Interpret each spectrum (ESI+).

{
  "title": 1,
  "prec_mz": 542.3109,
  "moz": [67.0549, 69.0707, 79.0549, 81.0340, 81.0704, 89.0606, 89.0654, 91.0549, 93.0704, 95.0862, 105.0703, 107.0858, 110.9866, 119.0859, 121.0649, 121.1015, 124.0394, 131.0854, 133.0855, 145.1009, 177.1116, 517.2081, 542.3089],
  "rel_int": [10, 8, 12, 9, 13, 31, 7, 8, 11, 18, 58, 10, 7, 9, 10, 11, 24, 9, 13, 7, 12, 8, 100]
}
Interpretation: Small ions: 145.1009 C11H13+, 131.0854 C10H11+, 124.0394 C6H6NO2+, 121.1015 C9H13+, 121.0649 C8H9O+, 119.0859 C9H11+, 107.0858 C8H11+, 105.0703 C8H9+, 95.0862 C7H11+, 93.0704 C7H9+, 81.0704 C6H9+, 81.0340 C5H5O+, 79.0549 C6H7+, 67.0549 C5H7+. No confident formula. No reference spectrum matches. Collision energy 27.5.

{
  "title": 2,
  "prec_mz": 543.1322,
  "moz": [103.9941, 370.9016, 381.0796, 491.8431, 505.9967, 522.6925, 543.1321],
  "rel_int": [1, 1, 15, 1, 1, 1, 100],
  "label": ["", "", "C15H18NaO10+ loss of C6H10O5", "", "", "", "C21H28NaO15+ (precursor)"]
}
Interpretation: Tentative composition C21H28NaO15+. Collision energy 27.5.

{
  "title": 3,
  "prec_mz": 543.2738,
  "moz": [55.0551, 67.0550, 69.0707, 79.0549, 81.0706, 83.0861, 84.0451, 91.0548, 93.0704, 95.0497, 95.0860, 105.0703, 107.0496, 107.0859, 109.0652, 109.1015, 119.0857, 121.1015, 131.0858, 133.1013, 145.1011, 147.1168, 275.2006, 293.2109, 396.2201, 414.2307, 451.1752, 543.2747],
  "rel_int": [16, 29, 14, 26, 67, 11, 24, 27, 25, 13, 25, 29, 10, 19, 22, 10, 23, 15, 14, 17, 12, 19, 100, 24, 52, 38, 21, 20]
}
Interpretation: Neutral losses: C5H7NO3 to 414.2307. Small ions: 147.1168 C11H15+, 145.1011 C11H13+, 133.1013 C10H13+, 131.0858 C10H11+, 121.1015 C9H13+, 119.0857 C9H11+, 109.1015 C8H13+, 109.0652 C7H9O+, 107.0859 C8H11+, 107.0496 C7H7O+, 105.0703 C8H9+, 95.0860 C7H11+, 95.0497 C6H7O+, 93.0704 C7H9+, 91.0548 C7H7+, 84.0451 C4H6NO+, 83.0861 C6H11+, 79.0549 C6H7+. Ranked ion formulas (unconfirmed): C26H43N2O8S+ (79% of fragment height). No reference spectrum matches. Collision energy 27.5.

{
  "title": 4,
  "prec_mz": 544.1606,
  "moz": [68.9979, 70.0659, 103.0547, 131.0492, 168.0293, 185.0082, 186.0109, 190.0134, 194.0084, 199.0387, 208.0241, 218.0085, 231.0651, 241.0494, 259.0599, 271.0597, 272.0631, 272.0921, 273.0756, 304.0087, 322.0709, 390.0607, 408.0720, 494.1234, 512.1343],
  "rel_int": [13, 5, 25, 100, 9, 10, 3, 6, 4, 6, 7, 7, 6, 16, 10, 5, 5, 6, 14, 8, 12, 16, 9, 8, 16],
  "label": ["C3HO2+", "C4H8N+", "C8H7+", "C9H7O+", "C7H6NO4+", "C7H5O6+", "", "", "", "C12H7O3+", "C9H6NO5+", "", "C13H11O4+", "C14H9O4+", "C14H11O5+", "C15H11O5+", "", "C15H14NO4+", "C15H13O5+", "", "C18H12NO5+", "C21H12NO7+ loss of C9H14O2", "C21H14NO8+ loss of C9H12O", "C29H20NO7+ loss of CH6O2", "C29H22NO8+ loss of CH4O"]
}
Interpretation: Tentative composition C30H26NO9+. Collision energy 27.5.

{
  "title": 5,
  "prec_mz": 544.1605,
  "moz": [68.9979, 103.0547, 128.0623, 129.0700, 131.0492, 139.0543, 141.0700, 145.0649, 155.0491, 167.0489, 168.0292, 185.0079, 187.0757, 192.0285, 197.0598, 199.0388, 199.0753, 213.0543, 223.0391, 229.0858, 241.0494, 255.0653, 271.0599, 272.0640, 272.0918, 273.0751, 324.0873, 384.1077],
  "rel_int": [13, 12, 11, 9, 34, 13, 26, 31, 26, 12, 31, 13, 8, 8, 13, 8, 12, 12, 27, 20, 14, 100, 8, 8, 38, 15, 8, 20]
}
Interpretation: Ranked ion formulas (unconfirmed): C30H26NO9+ (92% of fragment height). If C30H26NO9+: assigned ions: 384.1077 C20H18NO7+, 324.0873 C18H14NO5+, 272.0918 C15H14NO4+, 271.0599 C15H11O5+, 255.0653 C15H11O4+, 241.0494 C14H9O4+, 229.0858 C14H13O3+, 213.0543 C13H9O3+, 199.0753 C13H11O2+, 199.0388 C12H7O3+, 197.0598 C13H9O2+, 192.0285 C9H6NO4+, 187.0757 C12H11O2+, 185.0079 C7H5O6+, 168.0292 C7H6NO4+, 167.0489 C12H7O+, 155.0491 C11H7O+, 145.0649 C10H9O+, 141.0700 C11H9+, 139.0543 C11H7+, 131.0492 C9H7O+, 129.0700 C10H9+, 103.0547 C8H7+, 68.9979 C3HO2+. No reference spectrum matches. Collision energy 27.5.

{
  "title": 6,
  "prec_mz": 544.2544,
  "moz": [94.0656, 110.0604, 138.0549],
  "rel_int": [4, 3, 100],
  "label": ["", "", "C7H8NO2+"]
}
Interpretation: Tentative composition C29H38NO9+. Collision energy 27.5.
Ranked candidates for C29H37NO9 [M+H]+: CC(=O)OC1C(O)C2(C)OC3(COC(=O)C3O)CC(OC(=O)c3ccc(C)nc3)C2(C)C2CCC=C(C)C12C (in silico): 6%; CC(=O)OC(CC1=C(O)C(=O)OC1)C1(C)C2CCC=C(C)C2(C)C(OC(=O)c2ccc(C)nc2)C(O)C1(C)O (in silico): 6%; none of these: 88%

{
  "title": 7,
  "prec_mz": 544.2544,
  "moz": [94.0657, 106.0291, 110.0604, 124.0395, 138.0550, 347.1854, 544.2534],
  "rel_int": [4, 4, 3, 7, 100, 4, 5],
  "label": ["", "", "", "C6H6NO2+", "C7H8NO2+", "", "C29H38NO9+ (precursor)"]
}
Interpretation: Tentative composition C29H38NO9+. Collision energy 27.5.
Ranked candidates for C29H37NO9 [M+H]+: CC(=O)OC1C(O)C2(C)OC3(COC(=O)C3O)CC(OC(=O)c3ccc(C)nc3)C2(C)C2CCC=C(C)C12C (in silico): 6%; CC(=O)OC(CC1=C(O)C(=O)OC1)C1(C)C2CCC=C(C)C2(C)C(OC(=O)c2ccc(C)nc2)C(O)C1(C)O (in silico): 6%; none of these: 88%

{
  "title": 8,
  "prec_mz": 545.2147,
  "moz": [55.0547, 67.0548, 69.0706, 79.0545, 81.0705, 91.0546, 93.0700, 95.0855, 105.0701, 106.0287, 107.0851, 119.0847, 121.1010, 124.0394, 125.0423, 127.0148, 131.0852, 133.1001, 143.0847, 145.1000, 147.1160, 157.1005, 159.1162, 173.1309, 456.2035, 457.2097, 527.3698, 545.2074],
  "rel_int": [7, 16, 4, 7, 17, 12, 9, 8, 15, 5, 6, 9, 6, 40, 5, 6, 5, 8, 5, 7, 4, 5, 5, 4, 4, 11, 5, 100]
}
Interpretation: Small ions: 131.0852 C10H11+, 124.0394 C6H6NO2+, 121.1010 C9H13+, 107.0851 C8H11+, 105.0701 C8H9+, 95.0855 C7H11+, 93.0700 C7H9+, 91.0546 C7H7+, 81.0705 C6H9+, 79.0545 C6H7+, 69.0706 C5H9+, 67.0548 C5H7+, 55.0547 C4H7+. No confident formula. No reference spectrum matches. Collision energy 27.5.

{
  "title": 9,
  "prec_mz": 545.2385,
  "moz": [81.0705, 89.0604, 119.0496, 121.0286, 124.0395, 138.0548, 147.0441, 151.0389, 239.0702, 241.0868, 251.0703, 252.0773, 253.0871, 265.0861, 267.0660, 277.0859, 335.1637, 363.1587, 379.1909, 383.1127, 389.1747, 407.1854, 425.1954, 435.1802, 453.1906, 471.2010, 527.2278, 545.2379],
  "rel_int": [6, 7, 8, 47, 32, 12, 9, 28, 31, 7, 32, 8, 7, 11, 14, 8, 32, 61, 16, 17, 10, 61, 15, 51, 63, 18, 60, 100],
  "label": ["C6H9+", "C4H9O2+", "C8H7O+", "C7H5O2+", "", "", "C9H7O2+", "C8H7O3+", "C15H11O3+", "C15H13O3+", "C16H11O3+", "", "C16H13O3+", "C17H13O3+", "C16H11O4+", "C18H13O3+", "C22H23O3+", "C23H23O4+ loss of C6H14O6", "C24H27O4+ loss of C5H10O6", "C21H19O7+ loss of C8H18O3", "", "C25H27O5+ loss of C4H10O5", "C25H29O6+ loss of C4H8O4", "C26H27O6+ loss of C3H10O4", "C26H29O7+ loss of C3H8O3", "C26H31O8+ loss of C3H6O2", "C29H35O9+ loss of H2O", "C29H37O10+ (precursor)"]
}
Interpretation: Tentative composition C29H37O10+. Collision energy 27.5.

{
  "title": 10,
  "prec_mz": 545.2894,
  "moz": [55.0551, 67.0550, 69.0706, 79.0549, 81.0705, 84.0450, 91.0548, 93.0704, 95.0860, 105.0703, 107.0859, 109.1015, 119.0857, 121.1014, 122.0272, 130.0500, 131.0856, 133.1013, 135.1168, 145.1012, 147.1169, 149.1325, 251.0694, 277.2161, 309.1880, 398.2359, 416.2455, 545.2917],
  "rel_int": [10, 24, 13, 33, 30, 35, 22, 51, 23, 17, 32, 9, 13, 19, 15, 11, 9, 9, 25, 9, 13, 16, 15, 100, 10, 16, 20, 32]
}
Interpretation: Small ions: 149.1325 C11H17+, 147.1169 C11H15+, 145.1012 C11H13+, 135.1168 C10H15+, 133.1013 C10H13+, 131.0856 C10H11+, 130.0500 C5H8NO3+, 121.1014 C9H13+, 119.0857 C9H11+, 109.1015 C8H13+, 107.0859 C8H11+, 105.0703 C8H9+, 95.0860 C7H11+, 93.0704 C7H9+, 91.0548 C7H7+, 84.0450 C4H6NO+, 81.0705 C6H9+, 79.0549 C6H7+. No confident formula. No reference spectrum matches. Collision energy 27.5.

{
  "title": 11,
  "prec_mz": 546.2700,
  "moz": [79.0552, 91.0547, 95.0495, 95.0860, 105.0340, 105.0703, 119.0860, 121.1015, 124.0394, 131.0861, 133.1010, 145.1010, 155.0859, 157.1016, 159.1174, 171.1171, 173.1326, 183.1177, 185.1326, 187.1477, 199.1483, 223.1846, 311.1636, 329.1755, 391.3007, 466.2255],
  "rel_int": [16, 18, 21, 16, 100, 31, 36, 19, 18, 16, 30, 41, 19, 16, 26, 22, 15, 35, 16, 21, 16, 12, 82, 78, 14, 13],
  "label": ["C6H7+", "C7H7+", "C6H7O+", "C7H11+", "C7H5O+", "C8H9+", "C9H11+", "C9H13+", "", "C10H11+", "C10H13+", "C11H13+", "C12H11+", "C12H13+", "C12H15+", "C13H15+", "C13H17+", "C14H15+", "C14H17+", "C14H19+", "C15H19+", "", "C20H23O3+", "C20H25O4+", "", ""]
}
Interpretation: Likely formula C29H36O9 ([M+NH4]+, ion C29H40NO9+). Collision energy 27.5.

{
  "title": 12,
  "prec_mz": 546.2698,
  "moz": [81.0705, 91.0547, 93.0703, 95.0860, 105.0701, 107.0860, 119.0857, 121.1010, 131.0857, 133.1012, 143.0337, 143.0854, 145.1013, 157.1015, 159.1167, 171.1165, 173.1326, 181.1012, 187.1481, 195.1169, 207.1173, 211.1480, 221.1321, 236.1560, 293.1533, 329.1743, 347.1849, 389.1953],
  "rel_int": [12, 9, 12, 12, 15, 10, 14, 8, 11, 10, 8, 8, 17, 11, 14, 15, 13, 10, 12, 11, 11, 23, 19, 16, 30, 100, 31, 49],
  "label": ["C6H9+", "C7H7+", "C7H9+", "C7H11+", "C8H9+", "C8H11+", "C9H11+", "C9H13+", "C10H11+", "C10H13+", "C6H7O4+", "C11H11+", "C11H13+", "C12H13+", "C12H15+", "C13H15+", "C13H17+", "C14H13+", "C14H19+", "C15H15+", "C16H15+", "C16H19+", "C17H17+", "C18H20+•", "C20H21O2+", "C20H25O4+", "C20H27O5+ loss of C9H13NO4", "C22H29O6+ loss of C7H11NO3"]
}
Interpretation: Likely formula C29H36O9 ([M+NH4]+, ion C29H40NO9+). Collision energy 27.5.

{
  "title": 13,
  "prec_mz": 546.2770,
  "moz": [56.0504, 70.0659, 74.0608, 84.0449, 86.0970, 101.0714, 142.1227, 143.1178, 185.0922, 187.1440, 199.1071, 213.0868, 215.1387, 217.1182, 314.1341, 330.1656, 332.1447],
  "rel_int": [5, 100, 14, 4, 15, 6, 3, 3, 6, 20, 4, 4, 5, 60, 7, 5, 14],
  "label": ["C3H6N+", "C4H8N+", "C3H8NO+", "", "C5H12N+", "C4H9N2O+", "", "", "C8H13N2O3+", "C9H19N2O2+", "", "C9H13N2O4+", "C10H19N2O3+", "C9H17N2O4+", "C13H20N3O6+", "C14H24N3O6+", "C13H22N3O7+"]
}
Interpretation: Tentative composition C23H40N5O10+. Collision energy 27.5.
Ranked candidates for C23H39N5O10 [M+H]+: CCC(C)C(N)C(=O)NC(C(=O)N1CCCC1C(=O)NC(CO)C(=O)NC(CCC(=O)O)C(=O)O)C(C)O: 10%; CCC(C)C(NC(=O)C(N)C(C)O)C(=O)NC(CC(=O)O)C(=O)NC(C(=O)N1CCCC1C(=O)O)C(C)O (in silico): 4%; CCC(C)C(NC(=O)C(CO)NC(=O)C(N)CCC(=O)O)C(=O)N1CCCC1C(=O)NC(C(=O)O)C(C)O (in silico): 4%; none of these: 82%

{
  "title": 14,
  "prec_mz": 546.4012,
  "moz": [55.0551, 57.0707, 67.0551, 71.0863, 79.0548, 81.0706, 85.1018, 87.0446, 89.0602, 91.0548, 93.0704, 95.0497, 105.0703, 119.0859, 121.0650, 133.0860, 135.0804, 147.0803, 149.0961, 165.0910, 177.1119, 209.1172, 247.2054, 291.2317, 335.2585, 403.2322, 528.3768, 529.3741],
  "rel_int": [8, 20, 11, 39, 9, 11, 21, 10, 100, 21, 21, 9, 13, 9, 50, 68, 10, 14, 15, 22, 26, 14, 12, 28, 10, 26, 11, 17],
  "label": ["C4H7+", "C4H9+", "C5H7+", "C5H11+", "C6H7+", "C6H9+", "C6H13+", "C4H7O2+", "", "C7H7+", "C7H9+", "C6H7O+", "C8H9+", "C9H11+", "C8H9O+", "", "C9H11O+", "C10H11O+", "C10H13O+", "C10H13O2+", "", "C12H17O3+", "C17H27O+", "C19H31O2+", "", "C20H35O8+ loss of C9H21N", "", "C29H53O8+ loss of NH3"]
}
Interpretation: Tentatively CCCCCCCCCc1ccc(OCCOCCOCCOCCOCCOCCOCCO)cc1 (C29H52O8, [M+NH4]+). Class: Phenol ethers. Collision energy 27.5.
Ranked candidates for C29H52O8 [M+NH4]+: CCCCCCCCCc1ccc(OCCOCCOCCOCCOCCOCCOCCO)cc1: 53%; CCCCCCC(C)(C)c1ccc(OCCOCCOCCOCCOCCOCCOCCO)cc1: 9%; CCC(C)CCC(CC)c1ccc(OCCOCCOCCOCCOCCOCCOCCO)cc1: 4%; none of these: 34%

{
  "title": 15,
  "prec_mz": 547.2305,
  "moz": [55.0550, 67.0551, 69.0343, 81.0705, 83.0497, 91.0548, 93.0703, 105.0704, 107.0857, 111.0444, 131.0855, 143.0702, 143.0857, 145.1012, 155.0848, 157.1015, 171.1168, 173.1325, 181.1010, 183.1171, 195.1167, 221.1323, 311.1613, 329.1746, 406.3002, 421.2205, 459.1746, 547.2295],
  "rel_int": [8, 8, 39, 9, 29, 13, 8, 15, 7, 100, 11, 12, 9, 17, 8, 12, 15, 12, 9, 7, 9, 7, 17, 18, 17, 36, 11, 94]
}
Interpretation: Small ions: 173.1325 C13H17+, 171.1168 C13H15+, 157.1015 C12H13+, 145.1012 C11H13+, 143.0857 C11H11+, 143.0702 C7H11O3+, 131.0855 C10H11+, 111.0444 C6H7O2+, 107.0857 C8H11+, 105.0704 C8H9+, 93.0703 C7H9+, 91.0548 C7H7+, 83.0497 C5H7O+, 81.0705 C6H9+. No confident formula. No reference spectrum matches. Collision energy 27.5.

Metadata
Study organism: Scutellaria barbata
Instrument: Q Exactive
Title: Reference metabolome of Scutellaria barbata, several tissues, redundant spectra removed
